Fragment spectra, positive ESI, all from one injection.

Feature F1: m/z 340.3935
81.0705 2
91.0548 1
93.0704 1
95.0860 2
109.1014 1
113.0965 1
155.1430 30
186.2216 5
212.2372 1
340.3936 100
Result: Low-mass fragments fit 95.0860 C7H11+, 81.0705 C6H9+. No formula scored well. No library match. RT 613 s.

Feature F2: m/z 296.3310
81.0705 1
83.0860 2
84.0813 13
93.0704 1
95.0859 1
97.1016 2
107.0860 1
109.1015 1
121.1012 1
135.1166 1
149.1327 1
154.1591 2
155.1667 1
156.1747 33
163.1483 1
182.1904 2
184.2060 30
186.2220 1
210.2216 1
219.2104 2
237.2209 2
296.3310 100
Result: Likely formula C20H42N ([M]+, ion C20H42N+). RT 615 s.
Fragment ions: 296.3310 C20H42N+ precursor; 184.2060 C12H26N+; 182.1904 C12H24N+; 156.1747 C10H22N+; 154.1591 C10H20N+; 97.1016 C7H13+; 95.0859 C7H11+; 84.0813 C5H10N+; 83.0860 C6H11+; 81.0705 C6H9+

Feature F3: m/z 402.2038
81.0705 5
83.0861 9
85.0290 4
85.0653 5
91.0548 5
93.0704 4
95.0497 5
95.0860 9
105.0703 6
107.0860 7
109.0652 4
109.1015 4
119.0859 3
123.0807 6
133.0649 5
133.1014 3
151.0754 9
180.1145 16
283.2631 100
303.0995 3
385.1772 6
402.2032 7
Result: Low-mass fragments fit 123.0807 C8H11O+, 107.0860 C8H11+, 105.0703 C8H9+, 95.0860 C7H11+, 91.0548 C7H7+, 85.0653 C5H9O+, 83.0861 C6H11+, 81.0705 C6H9+. No formula scored well. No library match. RT 622 s.

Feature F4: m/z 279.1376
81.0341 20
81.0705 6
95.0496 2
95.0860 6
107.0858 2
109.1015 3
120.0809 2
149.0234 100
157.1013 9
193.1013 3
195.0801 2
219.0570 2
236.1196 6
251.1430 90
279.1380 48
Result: Tentative composition C19H19O2+. RT 636 s.
Fragment ions: 279.1380 C19H19O2+ precursor; 251.1430 C18H19O+ loss of CO; 157.1013 C12H13+; 95.0860 C7H11+; 81.0705 C6H9+; 81.0341 C5H5O+

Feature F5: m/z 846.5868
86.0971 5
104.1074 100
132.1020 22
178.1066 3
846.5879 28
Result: Tentative composition C52H80NO8+. RT 661 s.
Fragment ions: 846.5879 C52H80NO8+ precursor; 132.1020 C6H14NO2+; 104.1074 C5H14NO+; 86.0971 C5H12N+

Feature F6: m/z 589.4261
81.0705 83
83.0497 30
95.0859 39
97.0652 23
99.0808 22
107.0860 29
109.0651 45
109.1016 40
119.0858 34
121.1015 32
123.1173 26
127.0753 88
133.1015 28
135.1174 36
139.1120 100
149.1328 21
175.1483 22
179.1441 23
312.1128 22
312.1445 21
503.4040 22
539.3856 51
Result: Low-mass fragments fit 149.1328 C11H17+, 139.1120 C9H15O+, 135.1174 C10H15+, 133.1015 C10H13+, 127.0753 C7H11O2+, 123.1173 C9H15+, 121.1015 C9H13+, 119.0858 C9H11+, 109.1016 C8H13+, 109.0651 C7H9O+, 107.0860 C8H11+, 99.0808 C6H11O+, 97.0652 C6H9O+, 95.0859 C7H11+, 83.0497 C5H7O+, 81.0705 C6H9+. No formula scored well. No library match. RT 675 s.

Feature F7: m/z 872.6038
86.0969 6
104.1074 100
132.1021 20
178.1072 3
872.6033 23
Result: Tentative composition C54H82NO8+. RT 698 s.
Fragment ions: 872.6033 C54H82NO8+ precursor; 132.1021 C6H14NO2+; 104.1074 C5H14NO+; 86.0969 C5H12N+

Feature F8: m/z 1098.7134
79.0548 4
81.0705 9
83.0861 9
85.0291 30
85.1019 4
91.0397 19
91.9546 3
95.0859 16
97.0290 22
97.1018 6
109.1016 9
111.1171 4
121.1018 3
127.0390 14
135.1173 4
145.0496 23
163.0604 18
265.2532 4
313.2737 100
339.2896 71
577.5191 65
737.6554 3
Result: Low-mass fragments fit 163.0604 C6H11O5+, 127.0390 C6H7O3+, 109.1016 C8H13+, 97.1018 C7H13+, 97.0290 C5H5O2+, 95.0859 C7H11+, 91.0397 C3H7O3+, 85.0291 C4H5O2+, 83.0861 C6H11+, 81.0705 C6H9+. Commonly read as 163.0604 (hexose oxonium), though other structures fit. No formula scored well. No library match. RT 703 s.

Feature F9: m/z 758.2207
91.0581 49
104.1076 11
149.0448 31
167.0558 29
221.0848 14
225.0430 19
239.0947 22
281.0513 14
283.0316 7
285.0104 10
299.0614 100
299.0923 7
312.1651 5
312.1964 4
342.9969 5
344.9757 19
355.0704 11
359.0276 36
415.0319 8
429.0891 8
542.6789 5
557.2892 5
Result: Low-mass fragments fit 149.0448 C5H9O5+, 104.1076 C5H14NO+. No formula scored well. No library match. RT 713 s.

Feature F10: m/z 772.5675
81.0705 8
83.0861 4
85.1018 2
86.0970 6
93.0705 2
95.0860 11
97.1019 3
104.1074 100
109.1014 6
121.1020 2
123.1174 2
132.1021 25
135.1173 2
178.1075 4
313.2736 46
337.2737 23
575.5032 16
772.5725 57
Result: Low-mass fragments fit 132.1021 C6H14NO2+, 109.1014 C8H13+, 104.1074 C5H14NO+, 95.0860 C7H11+, 86.0970 C5H12N+, 81.0705 C6H9+. Commonly read as 104.1074 (choline), though other structures fit. No formula scored well. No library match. RT 731 s.

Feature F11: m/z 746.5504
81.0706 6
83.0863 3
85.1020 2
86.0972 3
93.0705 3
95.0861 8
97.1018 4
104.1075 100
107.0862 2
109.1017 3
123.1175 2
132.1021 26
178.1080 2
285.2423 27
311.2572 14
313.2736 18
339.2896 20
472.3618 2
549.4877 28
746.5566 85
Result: Low-mass fragments fit 132.1021 C6H14NO2+, 104.1075 C5H14NO+, 95.0861 C7H11+, 81.0706 C6H9+. Commonly read as 104.1075 (choline), though other structures fit. No formula scored well. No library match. RT 735 s.

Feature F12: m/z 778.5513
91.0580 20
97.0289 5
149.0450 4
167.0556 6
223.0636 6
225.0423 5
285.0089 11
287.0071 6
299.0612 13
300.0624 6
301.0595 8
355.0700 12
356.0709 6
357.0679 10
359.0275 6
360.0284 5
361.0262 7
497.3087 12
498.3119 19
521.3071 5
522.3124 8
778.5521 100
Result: Low-mass fragments fit 149.0450 C5H9O5+, 97.0289 C5H5O2+. No formula scored well. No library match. RT 744 s.

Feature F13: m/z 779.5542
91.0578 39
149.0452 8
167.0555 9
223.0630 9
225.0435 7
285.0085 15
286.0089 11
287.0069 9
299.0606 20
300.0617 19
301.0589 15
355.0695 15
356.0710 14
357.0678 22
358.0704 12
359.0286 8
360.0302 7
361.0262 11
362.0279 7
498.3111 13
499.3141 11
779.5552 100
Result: No formula scored well. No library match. RT 747 s.

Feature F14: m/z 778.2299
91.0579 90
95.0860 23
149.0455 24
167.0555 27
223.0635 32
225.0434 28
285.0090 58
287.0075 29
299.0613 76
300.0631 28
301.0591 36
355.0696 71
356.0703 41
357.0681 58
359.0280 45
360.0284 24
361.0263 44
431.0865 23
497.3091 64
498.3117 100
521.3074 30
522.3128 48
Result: Likely siloxane background ion. This scan alone may not settle the call. RT 749 s.

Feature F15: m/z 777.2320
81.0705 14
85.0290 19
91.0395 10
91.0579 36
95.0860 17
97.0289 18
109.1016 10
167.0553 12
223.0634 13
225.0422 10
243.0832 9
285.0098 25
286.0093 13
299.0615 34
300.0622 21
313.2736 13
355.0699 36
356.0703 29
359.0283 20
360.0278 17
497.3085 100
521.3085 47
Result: Likely siloxane background ion. This scan alone may not settle the call. RT 754 s.

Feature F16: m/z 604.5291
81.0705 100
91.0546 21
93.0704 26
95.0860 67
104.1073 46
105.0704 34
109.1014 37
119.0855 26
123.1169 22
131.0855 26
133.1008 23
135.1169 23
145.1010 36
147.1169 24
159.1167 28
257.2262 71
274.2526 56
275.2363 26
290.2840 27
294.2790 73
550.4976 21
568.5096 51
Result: A weak lead: Cer 38:4;O3, C38H69NO4, [M+H]+. RT 764 s.
Fragment ions: 568.5096 C38H66NO2+ loss of 2 H2O; 550.4976 C38H64NO+ loss of 3 H2O; 294.2790 C19H36NO+; 290.2840 C20H36N+; 275.2363 C19H31O+; 274.2526 C19H32N+; 257.2262 C19H29+; 159.1167 C12H15+; 147.1169 C11H15+; 145.1010 C11H13+; 135.1169 C10H15+; 133.1008 C10H13+; 131.0855 C10H11+; 123.1169 C9H15+; 119.0855 C9H11+; 109.1014 C8H13+; 105.0704 C8H9+; 104.1073 C5H14NO+; 95.0860 C7H11+; 93.0704 C7H9+; 91.0546 C7H7+; 81.0705 C6H9+

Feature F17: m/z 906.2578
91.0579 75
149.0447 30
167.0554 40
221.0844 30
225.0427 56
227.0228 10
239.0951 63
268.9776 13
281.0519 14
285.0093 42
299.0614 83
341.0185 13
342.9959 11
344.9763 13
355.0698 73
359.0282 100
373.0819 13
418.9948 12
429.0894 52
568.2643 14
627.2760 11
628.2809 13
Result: Low-mass fragments fit 149.0447 C5H9O5+. No formula scored well. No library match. RT 767 s.

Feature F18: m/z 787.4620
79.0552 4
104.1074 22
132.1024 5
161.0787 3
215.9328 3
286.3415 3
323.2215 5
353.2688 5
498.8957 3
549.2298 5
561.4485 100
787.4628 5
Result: Low-mass fragments fit 132.1024 C6H14NO2+, 104.1074 C5H14NO+. Commonly read as 104.1074 (choline), though other structures fit. No formula scored well. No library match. RT 769 s.

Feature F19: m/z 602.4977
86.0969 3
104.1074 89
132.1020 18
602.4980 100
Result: Tentative composition C34H68NO7+. RT 775 s.
Fragment ions: 602.4980 C34H68NO7+ precursor; 132.1020 C6H14NO2+; 104.1074 C5H14NO+
Structure candidates for C34H67NO7 [M+H]+, most likely first: CCCCCCCCCCCCCCCCCCCCCCCC(=O)OCC(O)COC(OCC[N+](C)(C)C)C(=O)[O-]: 45%; something else: 55%

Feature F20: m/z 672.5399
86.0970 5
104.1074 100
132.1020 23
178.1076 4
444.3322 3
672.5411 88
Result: Likely formula C38H73NO8 ([M+H]+, ion C38H74NO8+). RT 779 s.
Fragment ions: 672.5411 C38H74NO8+ precursor; 132.1020 C6H14NO2+; 104.1074 C5H14NO+; 86.0970 C5H12N+

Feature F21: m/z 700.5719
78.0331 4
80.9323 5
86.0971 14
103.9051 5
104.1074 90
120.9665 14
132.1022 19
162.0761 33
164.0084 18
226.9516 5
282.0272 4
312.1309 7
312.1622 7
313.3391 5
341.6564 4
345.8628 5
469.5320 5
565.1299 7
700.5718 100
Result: Tentative composition C40H78NO8+. RT 784 s.
Fragment ions: 700.5718 C40H78NO8+ precursor; 162.0761 C6H12NO4+; 132.1022 C6H14NO2+; 104.1074 C5H14NO+; 86.0971 C5H12N+; 78.0331 C5H4N+

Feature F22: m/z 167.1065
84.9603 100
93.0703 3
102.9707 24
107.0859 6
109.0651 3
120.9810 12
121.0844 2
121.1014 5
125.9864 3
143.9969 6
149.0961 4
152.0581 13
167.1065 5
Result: Tentative composition C10H15O2+. Much of the strong signal is not assigned to this ion. RT 861 s.

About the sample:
Organism listed for the study: Lingulodinium
Instrument: Q Exactive
Study design: Environmental metabolomics of seawater dissolved organic matter and sea spray aerosol collected during a spring dinoflagellate red tide at a coastal pier. Samples were taken on successive days to follow changes over the bloom.
Preparation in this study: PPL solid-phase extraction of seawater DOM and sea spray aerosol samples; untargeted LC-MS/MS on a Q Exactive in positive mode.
Method: positive mode
Setting: coastal pier, red tide bloom
Material: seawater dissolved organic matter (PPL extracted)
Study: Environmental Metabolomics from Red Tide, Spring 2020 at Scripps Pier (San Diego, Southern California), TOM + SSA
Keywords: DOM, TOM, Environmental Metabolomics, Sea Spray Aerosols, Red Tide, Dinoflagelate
